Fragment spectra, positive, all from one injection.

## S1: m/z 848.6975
ms2 = {575.431: (62, "C35H59O6+"), 563.467: (100, "C35H63O5+"), 251.201: (56, "C16H27O2+"), 233.190: (14, "C16H25O+"), 215.180: (7, "C16H23+"), 205.195: (11, "C15H25+"), 155.107: (11, "C9H15O2+"), 149.133: (6, "C11H17+"), 135.117: (19, "C10H15+"), 125.096: (47, "C8H13O+"), 123.117: (10, "C9H15+"), 121.101: 14, 109.101: (23, "C8H13+"), 107.086: (11, "C8H11+"), 97.101: (14, "C7H13+"), 95.086: (19, "C7H11+"), 93.070: (11, "C7H9+"), 81.070: (19, "C6H9+")}
Call: Tentative composition C51H94NO8+. Observed at 10.1 min.

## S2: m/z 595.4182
ms2 = {209.132: (22, "C16H17+"), 203.143: (48, "C14H19O+"), 197.132: (20, "C15H17+"), 171.117: (20, "C13H15+"), 159.117: (17, "C12H15+"), 157.101: (25, "C12H13+"), 147.117: (16, "C11H15+"), 145.101: (28, "C11H13+"), 137.096: (17, "C9H13O+"), 133.101: (18, "C10H13+"), 133.065: (100, "C9H9O+"), 121.101: 18, 119.086: (40, "C9H11+"), 109.101: (21, "C8H13+"), 107.085: (19, "C8H11+"), 105.070: (22, "C8H9+"), 95.086: (17, "C7H11+"), 93.070: (17, "C7H9+")}
Call: Tentative composition C41H55O3+. Confidence 0.58. Observed at 10.2 min.

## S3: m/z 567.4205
ms2 = {203.143: (64, "C14H19O+"), 199.148: (23, "C15H19+"), 191.143: (21, "C13H19O+"), 171.117: (26, "C13H15+"), 159.117: (24, "C12H15+"), 157.101: (43, "C12H13+"), 147.117: (26, "C11H15+"), 145.101: (36, "C11H13+"), 139.112: (65, "C9H15O+"), 133.101: (27, "C10H13+"), 133.065: (100, "C9H9O+"), 121.101: 36, 119.086: (47, "C9H11+"), 109.101: (33, "C8H13+"), 107.086: (27, "C8H11+"), 105.070: (27, "C8H9+"), 95.086: (47, "C7H11+"), 81.070: (24, "C6H9+")}
Call: [M+H]+ of C40H54O2; a weak lead is 4'-hydroxyechinenone, CC(C=CC=C(C)C=CC1=C(C)C(=O)CCC1(C)C)=CC=CC=C(C)C=CC=C(C)C=CC1=C(C)C(O)CCC1(C)C or something close to it. Confidence 0.51. Observed at 10.2 min.
Possible structures for C40H54O2 [M+H]+ (probability): 3'-Hydroxyechinenone, CC(C=CC=C(C)C=CC1=C(C)CC(O)CC1(C)C)=CC=CC=C(C)C=CC=C(C)C=CC1=C(C)C(=O)CCC1(C)C: 17% | 4'-hydroxyechinenone, CC(C=CC=C(C)C=CC1=C(C)C(=O)CCC1(C)C)=CC=CC=C(C)C=CC=C(C)C=CC1=C(C)C(O)CCC1(C)C: 10% | CC(C=CC=C(C)C=CC1=C(C)C(=O)CCC1(C)C)=CC=CC=C(C)C=CC=C(C)C=CC1=C(C)CCC(O)C1(C)C: 4% | other: 69%

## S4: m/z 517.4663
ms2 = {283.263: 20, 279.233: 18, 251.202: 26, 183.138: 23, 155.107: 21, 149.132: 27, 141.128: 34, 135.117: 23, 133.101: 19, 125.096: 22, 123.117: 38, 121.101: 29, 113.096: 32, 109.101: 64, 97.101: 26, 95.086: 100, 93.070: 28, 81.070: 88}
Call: Fragments with one fitting formula: 155.107 C9H15O2+, 149.132 C11H17+, 141.128 C9H17O+, 135.117 C10H15+, 133.101 C10H13+, 125.096 C8H13O+, 123.117 C9H15+, 113.096 C7H13O+, 109.101 C8H13+, 97.101 C7H13+, 95.086 C7H11+, 93.070 C7H9+, 81.070 C6H9+. Tentative formulas, best first: C31H65O3S+ 0.09. Observed at 10.2 min.

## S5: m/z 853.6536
ms2 = {853.653: (100, "precursor"), 597.412: (16, "C35H58NaO6+"), 585.449: (29, "C35H62NaO5+"), 585.356: 2, 331.226: (2, "C19H32NaO3+"), 291.193: (15, "C16H28NaO3+"), 261.183: (1, "C15H26NaO2+"), 125.096: (4, "C8H13O+"), 95.086: (1, "C7H11+"), 81.070: (2, "C6H9+")}
Call: Tentative composition C51H90NaO8+. Observed at 10.2 min.

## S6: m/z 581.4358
ms2 = {203.143: (49, "C14H19O+"), 197.133: (23, "C15H17+"), 173.133: (23, "C13H17+"), 171.117: (29, "C13H15+"), 161.133: (25, "C12H17+"), 159.117: (24, "C12H15+"), 157.101: (41, "C12H13+"), 147.117: (40, "C11H15+"), 145.101: (37, "C11H13+"), 133.101: (37, "C10H13+"), 133.065: (100, "C9H9O+"), 121.101: 36, 119.086: (51, "C9H11+"), 107.086: (35, "C8H11+"), 105.070: (31, "C8H9+"), 95.086: (41, "C7H11+"), 93.070: (28, "C7H9+"), 81.070: (25, "C6H9+")}
Call: [M+H]+ of C41H56O2; a weak lead is COC(C)(C)CC=CC(C)=CC=CC(C)=CC=CC(C)=CC=CC=C(C)C=CC=C(C)C=CC1=C(C)C(=O)CCC1(C)C or something close to it. Confidence 0.51. Observed at 10.2 min.
Possible structures for C41H56O2 [M+H]+ (probability): COC(C)(C)CC=CC(C)=CC=CC(C)=CC=CC(C)=CC=CC=C(C)C=CC=C(C)C=CC1=C(C)C(=O)CCC1(C)C: 35% | other: 65%

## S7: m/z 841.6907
ms2 = {841.691: (100, "precursor"), 585.450: (35, "C35H62NaO5+"), 550.830: 3, 456.217: 3, 439.474: 3, 365.955: 3, 331.223: 3, 291.193: (36, "C16H28NaO3+"), 150.067: 2, 97.101: (3, "C7H13+"), 91.904: 3, 77.101: 3}
Call: Tentative composition C51H94NaO7+. Observed at 10.3 min.

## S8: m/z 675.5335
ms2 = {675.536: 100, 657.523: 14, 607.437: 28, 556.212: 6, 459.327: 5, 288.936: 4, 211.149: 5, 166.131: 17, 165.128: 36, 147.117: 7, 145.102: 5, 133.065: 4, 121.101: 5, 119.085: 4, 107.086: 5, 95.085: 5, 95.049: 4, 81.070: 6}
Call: Neutral losses: H2O to 657.523. Fragments with one fitting formula: 165.128 C11H17O+, 147.117 C11H15+, 145.102 C11H13+, 119.085 C9H11+, 107.086 C8H11+, 95.085 C7H11+, 95.049 C6H7O+, 81.070 C6H9+. Observed at 10.3 min.

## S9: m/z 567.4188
ms2 = {203.143: (26, "C14H19O+"), 197.132: (10, "C15H17+"), 171.117: (11, "C13H15+"), 159.117: (11, "C12H15+"), 157.101: (19, "C12H13+"), 147.117: (12, "C11H15+"), 145.101: (19, "C11H13+"), 133.101: (14, "C10H13+"), 133.065: (43, "C9H9O+"), 123.117: (15, "C9H15+"), 121.101: 19, 119.086: (21, "C9H11+"), 109.101: (100, "C8H13+"), 107.086: (17, "C8H11+"), 105.070: (13, "C8H9+"), 95.086: (21, "C7H11+"), 93.070: (10, "C7H9+"), 81.070: (14, "C6H9+")}
Call: [M+H]+ of C40H54O2; a weak lead is 4'-hydroxyechinenone, CC(C=CC=C(C)C=CC1=C(C)C(=O)CCC1(C)C)=CC=CC=C(C)C=CC=C(C)C=CC1=C(C)C(O)CCC1(C)C or something close to it. Confidence 0.51. Observed at 10.3 min.
Possible structures for C40H54O2 [M+H]+ (probability): 3'-Hydroxyechinenone, CC(C=CC=C(C)C=CC1=C(C)CC(O)CC1(C)C)=CC=CC=C(C)C=CC=C(C)C=CC1=C(C)C(=O)CCC1(C)C: 17% | 4'-hydroxyechinenone, CC(C=CC=C(C)C=CC1=C(C)C(=O)CCC1(C)C)=CC=CC=C(C)C=CC=C(C)C=CC1=C(C)C(O)CCC1(C)C: 10% | CC(C=CC=C(C)C=CC1=C(C)C(=O)CCC1(C)C)=CC=CC=C(C)C=CC=C(C)C=CC1=C(C)CCC(O)C1(C)C: 4% | other: 69%

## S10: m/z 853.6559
ms2 = {853.653: (100, "precursor"), 656.016: 2, 597.412: (12, "C35H58NaO6+"), 585.450: 27, 559.361: (1, "C31H52NaO7+"), 437.729: 1, 331.227: (2, "C21H31O3+"), 291.193: (18, "C16H28NaO3+"), 251.200: (1, "C16H27O2+"), 202.998: 1, 191.830: 1, 125.096: (5, "C8H13O+"), 109.102: (2, "C8H13+"), 95.086: (3, "C7H11+"), 91.906: 2}
Call: Tentative composition C51H90NaO8+. Observed at 10.3 min.

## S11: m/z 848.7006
ms2 = {575.430: (58, "C35H59O6+"), 563.468: (100, "C35H63O5+"), 251.200: (46, "C16H27O2+"), 233.190: (11, "C16H25O+"), 205.196: (12, "C15H25+"), 149.132: (6, "C11H17+"), 135.117: (14, "C10H15+"), 125.096: (54, "C8H13O+"), 123.117: (13, "C9H15+"), 121.101: 15, 109.101: (16, "C8H13+"), 107.086: (11, "C8H11+"), 97.101: (11, "C7H13+"), 95.086: (21, "C7H11+"), 93.070: (12, "C7H9+"), 83.086: (8, "C6H11+"), 81.070: (19, "C6H9+"), 79.055: (6, "C6H7+")}
Call: Tentative composition C51H94NO8+. Observed at 10.3 min.

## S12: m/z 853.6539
ms2 = {853.654: (100, "precursor"), 675.639: 2, 597.413: (14, "C35H58NaO6+"), 585.449: (30, "C35H62NaO5+"), 575.600: 2, 408.161: 1, 331.225: (3, "C19H32NaO3+"), 291.193: (16, "C16H28NaO3+"), 135.118: (2, "C10H15+"), 125.096: (2, "C8H13O+"), 121.102: 2, 109.101: (2, "C8H13+"), 107.086: (4, "C8H11+"), 95.086: (2, "C7H11+"), 93.070: (2, "C7H9+"), 91.902: 2, 81.070: (2, "C6H9+")}
Call: Tentative composition C51H90NaO8+. Observed at 10.3 min.

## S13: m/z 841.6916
ms2 = {841.692: (100, "precursor"), 737.314: 3, 585.449: (30, "C35H62NaO5+"), 291.193: (33, "C16H28NaO3+"), 257.946: 2, 125.096: (3, "C8H13O+"), 96.865: 2, 95.086: (3, "C7H11+"), 81.070: (3, "C6H9+"), 75.990: 2}
Call: Tentative composition C51H94NaO7+. Observed at 10.4 min.

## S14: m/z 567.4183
ms2 = {567.415: (35, "precursor"), 203.143: (42, "C14H19O+"), 197.133: (23, "C15H17+"), 159.117: (21, "C12H15+"), 157.102: (24, "C12H13+"), 147.117: (20, "C11H15+"), 145.101: (30, "C11H13+"), 133.101: (36, "C10H13+"), 133.065: (76, "C9H9O+"), 123.117: (33, "C9H15+"), 121.101: 37, 119.086: (41, "C9H11+"), 109.101: (100, "C8H13+"), 107.085: (40, "C8H11+"), 105.070: (27, "C8H9+"), 95.086: (53, "C7H11+"), 93.070: (28, "C7H9+"), 81.070: (36, "C6H9+")}
Call: Tentative composition C40H55O2+. This scan alone may not settle the call. Confidence 0.74. Observed at 10.4 min.

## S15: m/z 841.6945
ms2 = {841.691: (100, "precursor"), 585.450: (29, "C35H62NaO5+"), 512.862: 3, 490.146: 2, 426.838: 2, 318.922: 2, 315.008: 3, 291.193: (31, "C16H28NaO3+"), 150.104: 2, 125.096: (3, "C8H13O+"), 123.117: (3, "C9H15+"), 109.102: (3, "C8H13+"), 91.906: 4, 81.070: (2, "C6H9+")}
Call: Tentative composition C51H94NaO7+. Observed at 10.4 min.

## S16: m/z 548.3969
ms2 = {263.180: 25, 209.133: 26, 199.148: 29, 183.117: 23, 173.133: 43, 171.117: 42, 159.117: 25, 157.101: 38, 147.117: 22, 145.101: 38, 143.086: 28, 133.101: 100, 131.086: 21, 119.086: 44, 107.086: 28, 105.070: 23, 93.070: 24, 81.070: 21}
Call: Fragments with one fitting formula: 173.133 C13H17+, 171.117 C13H15+, 159.117 C12H15+, 157.101 C12H13+, 147.117 C11H15+, 145.101 C11H13+, 143.086 C11H11+, 133.101 C10H13+, 131.086 C10H11+, 119.086 C9H11+, 107.086 C8H11+, 105.070 C8H9+, 93.070 C7H9+, 81.070 C6H9+. Tentative formulas, best first: C32H54NO6+ 0.32. Observed at 10.4 min.

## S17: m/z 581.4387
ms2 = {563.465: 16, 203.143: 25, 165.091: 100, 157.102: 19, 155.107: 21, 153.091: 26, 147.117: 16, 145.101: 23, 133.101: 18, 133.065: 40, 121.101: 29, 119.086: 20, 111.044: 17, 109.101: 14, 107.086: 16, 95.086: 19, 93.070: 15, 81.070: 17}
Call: Fragments with one fitting formula: 157.102 C12H13+, 155.107 C9H15O2+, 147.117 C11H15+, 145.101 C11H13+, 133.101 C10H13+, 119.086 C9H11+, 111.044 C6H7O2+, 109.101 C8H13+, 107.086 C8H11+, 95.086 C7H11+, 93.070 C7H9+, 81.070 C6H9+. Tentative formulas, best first: C32H62NaO7+ 0.18. Observed at 10.5 min.

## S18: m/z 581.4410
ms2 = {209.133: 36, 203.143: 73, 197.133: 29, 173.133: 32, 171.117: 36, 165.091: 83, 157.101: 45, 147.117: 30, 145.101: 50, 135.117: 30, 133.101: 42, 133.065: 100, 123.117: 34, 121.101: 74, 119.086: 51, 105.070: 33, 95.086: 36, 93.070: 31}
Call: Tentative formulas, best first: C34H61O7+ 0.84. If right, neutral C34H60O7, [M+H]+. Assuming C34H61O7+: fragments: 209.133 C16H17+, 203.143 C14H19O+, 197.133 C15H17+, 173.133 C13H17+, 171.117 C13H15+, 165.091 C10H13O2+, 157.101 C12H13+, 147.117 C11H15+, 145.101 C11H13+, 135.117 C10H15+, 133.101 C10H13+, 133.065 C9H9O+, 123.117 C9H15+, 119.086 C9H11+, 105.070 C8H9+, 95.086 C7H11+, 93.070 C7H9+. Observed at 10.5 min.

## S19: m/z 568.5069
ms2 = {189.164: (28, "C14H21+"), 175.148: (28, "C13H19+"), 163.148: (34, "C12H19+"), 161.133: (44, "C12H17+"), 159.117: (33, "C12H15+"), 149.133: (40, "C11H17+"), 147.117: (50, "C11H15+"), 135.117: (62, "C10H15+"), 133.101: (51, "C10H13+"), 123.117: (41, "C9H15+"), 121.101: 68, 119.086: (48, "C9H11+"), 109.101: (100, "C8H13+"), 107.086: (76, "C8H11+"), 105.070: (33, "C8H9+"), 95.086: (92, "C7H11+"), 93.070: (59, "C7H9+"), 81.070: (70, "C6H9+")}
Call: Ion C38H66NO2+, likely [M+NH4]+ of C38H62O2; structure open. Confidence 0.81. Observed at 10.5 min.

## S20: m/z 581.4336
ms2 = {203.143: (59, "C14H19O+"), 197.133: (33, "C15H17+"), 171.118: (26, "C13H15+"), 165.091: (28, "C10H13O2+"), 157.101: (50, "C12H13+"), 147.117: (28, "C11H15+"), 145.101: (42, "C11H13+"), 133.101: (47, "C10H13+"), 133.065: (100, "C9H9O+"), 123.117: (38, "C9H15+"), 121.101: 75, 119.086: (53, "C9H11+"), 109.101: (36, "C8H13+"), 107.086: (32, "C8H11+"), 105.070: (27, "C8H9+"), 95.086: (39, "C7H11+"), 93.070: (34, "C7H9+"), 81.070: (29, "C6H9+")}
Call: [M+H]+ of C41H56O2; a weak lead is COC(C)(C)CC=CC(C)=CC=CC(C)=CC=CC(C)=CC=CC=C(C)C=CC=C(C)C=CC1=C(C)C(=O)CCC1(C)C or something close to it. Likely class: Prenol lipids. Confidence 0.51. Observed at 10.5 min.
Possible structures for C41H56O2 [M+H]+ (probability): COC(C)(C)CC=CC(C)=CC=CC(C)=CC=CC(C)=CC=CC=C(C)C=CC=C(C)C=CC1=C(C)C(=O)CCC1(C)C: 35% | other: 65%

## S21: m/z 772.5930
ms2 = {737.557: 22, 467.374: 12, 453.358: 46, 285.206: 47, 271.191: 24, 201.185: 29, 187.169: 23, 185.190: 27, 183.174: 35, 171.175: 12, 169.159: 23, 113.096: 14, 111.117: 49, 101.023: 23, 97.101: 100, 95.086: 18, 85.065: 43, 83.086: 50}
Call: Neutral losses: H2O + NH3 to 737.557. Fragments with one fitting formula: 171.175 C11H23O+, 169.159 C11H21O+, 113.096 C7H13O+, 111.117 C8H15+, 101.023 C4H5O3+, 97.101 C7H13+, 95.086 C7H11+, 85.065 C5H9O+, 83.086 C6H11+. Observed at 10.6 min.

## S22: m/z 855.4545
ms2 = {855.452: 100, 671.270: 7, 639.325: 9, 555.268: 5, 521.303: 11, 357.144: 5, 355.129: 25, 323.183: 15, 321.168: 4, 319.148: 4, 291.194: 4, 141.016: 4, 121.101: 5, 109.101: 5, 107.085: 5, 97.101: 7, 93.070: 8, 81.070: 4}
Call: Fragments with one fitting formula: 109.101 C8H13+, 107.085 C8H11+, 97.101 C7H13+, 93.070 C7H9+, 81.070 C6H9+. Observed at 10.6 min.

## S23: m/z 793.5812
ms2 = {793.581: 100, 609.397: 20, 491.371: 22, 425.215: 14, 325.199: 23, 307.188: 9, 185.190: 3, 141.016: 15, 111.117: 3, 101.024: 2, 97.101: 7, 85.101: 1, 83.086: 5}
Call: Fragments with one fitting formula: 111.117 C8H15+, 101.024 C4H5O3+, 97.101 C7H13+, 83.086 C6H11+. Observed at 10.6 min.

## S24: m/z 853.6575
ms2 = {853.655: (100, "precursor"), 737.106: 5, 597.410: 9, 585.451: 25, 521.067: 4, 291.193: (12, "C16H28NaO3+"), 278.273: 3, 194.102: 4, 181.104: 4, 93.070: (4, "C7H9+"), 91.904: 4, 81.070: (5, "C6H9+")}
Call: Tentative composition C51H90NaO8+. Another ion of the same compound would help confirm this. Confidence 0.53. Observed at 10.7 min.

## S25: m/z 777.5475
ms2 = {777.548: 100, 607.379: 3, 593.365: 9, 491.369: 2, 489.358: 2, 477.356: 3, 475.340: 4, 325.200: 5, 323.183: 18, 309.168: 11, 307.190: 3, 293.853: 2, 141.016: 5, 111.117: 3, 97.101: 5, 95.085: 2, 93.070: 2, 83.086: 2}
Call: Fragments with one fitting formula: 111.117 C8H15+, 97.101 C7H13+, 95.085 C7H11+, 93.070 C7H9+, 83.086 C6H11+. Observed at 10.7 min.

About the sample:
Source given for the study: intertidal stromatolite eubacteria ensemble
Instrument: Q Exactive
Study design: Stromatolite samples from an intertidal pool were profiled by LC-MS/MS for natural products. Four subsamples (flags) were extracted, and one bulk extract was separated into C18 flash chromatography fractions.
Preparation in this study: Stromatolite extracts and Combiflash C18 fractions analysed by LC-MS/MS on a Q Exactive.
Setting: intertidal pool
Study: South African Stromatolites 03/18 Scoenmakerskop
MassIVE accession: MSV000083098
